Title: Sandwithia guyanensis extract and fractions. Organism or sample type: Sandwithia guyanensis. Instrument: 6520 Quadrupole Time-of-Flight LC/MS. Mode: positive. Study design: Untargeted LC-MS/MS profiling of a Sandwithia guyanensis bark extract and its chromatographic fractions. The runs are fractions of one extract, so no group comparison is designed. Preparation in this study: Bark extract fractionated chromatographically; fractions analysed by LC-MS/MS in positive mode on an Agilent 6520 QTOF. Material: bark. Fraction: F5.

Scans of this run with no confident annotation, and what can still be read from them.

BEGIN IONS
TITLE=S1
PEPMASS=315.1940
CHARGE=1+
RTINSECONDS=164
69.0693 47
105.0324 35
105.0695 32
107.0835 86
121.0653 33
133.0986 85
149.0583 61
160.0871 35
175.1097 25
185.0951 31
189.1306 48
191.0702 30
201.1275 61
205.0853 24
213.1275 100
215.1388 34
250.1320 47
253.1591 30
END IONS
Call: Composition C20H27O3+; not identified further.

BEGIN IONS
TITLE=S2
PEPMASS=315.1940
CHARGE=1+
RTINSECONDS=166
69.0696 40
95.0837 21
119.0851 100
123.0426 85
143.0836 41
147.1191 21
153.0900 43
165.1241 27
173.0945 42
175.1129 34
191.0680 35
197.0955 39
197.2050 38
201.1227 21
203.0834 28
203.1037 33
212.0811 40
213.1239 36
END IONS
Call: Composition C20H27O3+; not identified further.

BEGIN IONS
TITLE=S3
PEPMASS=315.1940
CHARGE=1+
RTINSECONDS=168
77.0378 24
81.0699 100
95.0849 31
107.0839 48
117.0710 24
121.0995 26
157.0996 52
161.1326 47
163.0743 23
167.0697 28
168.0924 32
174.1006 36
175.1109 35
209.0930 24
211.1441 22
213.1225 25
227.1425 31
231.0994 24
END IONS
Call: Composition C20H27O3+; not identified further.

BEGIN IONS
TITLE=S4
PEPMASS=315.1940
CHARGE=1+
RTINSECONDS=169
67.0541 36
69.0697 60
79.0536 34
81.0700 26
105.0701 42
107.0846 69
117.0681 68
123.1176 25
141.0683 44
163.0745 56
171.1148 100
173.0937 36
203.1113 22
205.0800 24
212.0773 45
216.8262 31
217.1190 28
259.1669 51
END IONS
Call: Composition C20H27O3+; not identified further. Much of the strong signal is not assigned to this ion.

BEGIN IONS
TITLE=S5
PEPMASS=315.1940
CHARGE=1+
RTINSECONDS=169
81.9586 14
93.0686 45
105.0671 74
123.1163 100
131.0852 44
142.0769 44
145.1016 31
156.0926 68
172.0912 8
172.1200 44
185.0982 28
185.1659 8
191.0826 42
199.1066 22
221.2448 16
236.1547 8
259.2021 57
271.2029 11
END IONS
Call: Composition C20H27O3+; not identified further.

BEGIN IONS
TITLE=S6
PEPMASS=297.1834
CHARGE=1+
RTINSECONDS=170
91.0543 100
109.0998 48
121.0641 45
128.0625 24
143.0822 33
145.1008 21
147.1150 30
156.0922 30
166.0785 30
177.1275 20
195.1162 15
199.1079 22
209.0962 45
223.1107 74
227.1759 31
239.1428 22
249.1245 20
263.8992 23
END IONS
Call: Ion C20H25O2+, likely [M+H]+ of C20H24O2; structure open. (p = 0.73).
Chance of each structure for C20H24O2 [M+H]+: COc1ccc2c(c1)CCC1=C2CCC2(C)C1=CCCC2O, p=29%; none of these, p=71%
Peak formulas, by exact mass: 239.1428 C17H19O+ (loss of C3H6O); 209.0962 C15H13O+ (loss of C5H12O); 195.1162 C15H15+ (loss of C5H10O2); 177.1275 C12H17O+ (loss of C8H8O); 166.0785 C13H10+•; 145.1008 C11H13+ (loss of C9H12O2); 128.0625 C10H8+•; 121.0641 C8H9O+ (loss of C12H16O); 91.0543 C7H7+

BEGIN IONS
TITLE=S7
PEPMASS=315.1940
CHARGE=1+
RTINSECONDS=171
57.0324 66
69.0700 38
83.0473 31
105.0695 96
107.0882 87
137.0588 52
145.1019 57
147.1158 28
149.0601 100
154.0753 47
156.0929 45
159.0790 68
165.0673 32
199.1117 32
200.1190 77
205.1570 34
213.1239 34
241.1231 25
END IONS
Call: Composition C20H27O3+; not identified further.

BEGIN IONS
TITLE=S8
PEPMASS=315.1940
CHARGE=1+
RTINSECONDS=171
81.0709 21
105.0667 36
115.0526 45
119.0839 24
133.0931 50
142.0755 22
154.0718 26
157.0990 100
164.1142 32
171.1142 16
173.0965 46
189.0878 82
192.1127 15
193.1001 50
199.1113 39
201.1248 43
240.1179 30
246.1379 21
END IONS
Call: Ion C20H27O3+, likely [M+H]+ of C20H26O3; structure open. Much of the strong signal is not assigned to this ion.

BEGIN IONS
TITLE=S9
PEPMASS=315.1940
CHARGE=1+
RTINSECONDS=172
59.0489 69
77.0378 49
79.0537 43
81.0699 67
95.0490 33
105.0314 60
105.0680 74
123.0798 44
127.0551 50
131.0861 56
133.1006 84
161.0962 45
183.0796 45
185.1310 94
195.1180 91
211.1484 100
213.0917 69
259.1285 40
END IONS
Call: Ion C20H27O3+, likely [M+H]+ of C20H26O3; structure open. (p = 0.71).
Peak formulas, by exact mass: 213.0917 C14H13O2+ (loss of C6H14O); 211.1484 C16H19+ (loss of C4H8O3); 183.0796 C13H11O+ (loss of C7H16O2); 161.0962 C11H13O+ (loss of C9H14O2); 133.1006 C10H13+ (loss of C10H14O3); 131.0861 C10H11+ (loss of C10H16O3); 127.0551 C10H7+ (loss of C10H20O3); 123.0798 C8H11O+ (loss of C12H16O2); 95.0490 C6H7O+; 81.0699 C6H9+; 79.0537 C6H7+; 77.0378 C6H5+; 59.0489 C3H7O+

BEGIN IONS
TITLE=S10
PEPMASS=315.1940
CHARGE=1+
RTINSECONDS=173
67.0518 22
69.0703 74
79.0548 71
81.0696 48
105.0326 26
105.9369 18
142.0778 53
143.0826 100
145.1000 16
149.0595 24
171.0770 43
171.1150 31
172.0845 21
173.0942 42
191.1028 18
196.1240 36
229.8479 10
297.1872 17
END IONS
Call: Composition C20H27O3+; not identified further.

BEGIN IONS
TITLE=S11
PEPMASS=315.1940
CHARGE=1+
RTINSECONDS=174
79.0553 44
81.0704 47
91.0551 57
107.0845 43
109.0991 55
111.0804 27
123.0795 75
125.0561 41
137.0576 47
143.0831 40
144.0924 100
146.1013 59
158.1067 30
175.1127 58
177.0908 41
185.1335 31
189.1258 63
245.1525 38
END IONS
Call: Composition C20H27O3+; not identified further.

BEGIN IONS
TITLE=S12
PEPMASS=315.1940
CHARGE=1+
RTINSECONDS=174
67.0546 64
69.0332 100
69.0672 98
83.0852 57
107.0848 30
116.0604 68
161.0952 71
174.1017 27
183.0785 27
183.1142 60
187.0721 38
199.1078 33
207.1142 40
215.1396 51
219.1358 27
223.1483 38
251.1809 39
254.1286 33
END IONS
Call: Composition C20H27O3+; not identified further.

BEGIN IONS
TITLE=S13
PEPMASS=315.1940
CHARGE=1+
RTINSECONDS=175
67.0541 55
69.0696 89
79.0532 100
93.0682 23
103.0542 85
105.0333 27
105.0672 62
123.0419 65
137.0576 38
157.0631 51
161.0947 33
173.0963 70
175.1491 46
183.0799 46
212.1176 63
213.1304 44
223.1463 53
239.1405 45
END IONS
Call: Composition C20H27O3+; not identified further.

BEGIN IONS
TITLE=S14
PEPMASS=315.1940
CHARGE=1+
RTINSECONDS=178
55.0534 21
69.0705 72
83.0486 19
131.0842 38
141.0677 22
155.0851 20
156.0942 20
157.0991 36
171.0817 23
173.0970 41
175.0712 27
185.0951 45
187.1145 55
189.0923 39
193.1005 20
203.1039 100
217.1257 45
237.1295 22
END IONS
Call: Ion C20H27O3+, likely [M+H]+ of C20H26O3; structure open.

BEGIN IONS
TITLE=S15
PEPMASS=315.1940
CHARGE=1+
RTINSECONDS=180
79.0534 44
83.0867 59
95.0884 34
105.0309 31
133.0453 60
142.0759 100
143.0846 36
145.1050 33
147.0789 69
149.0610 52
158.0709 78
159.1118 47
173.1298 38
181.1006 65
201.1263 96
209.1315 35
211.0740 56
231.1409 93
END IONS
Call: Ion formula probably C20H27O3+. Much of the strong signal is not assigned to this ion.
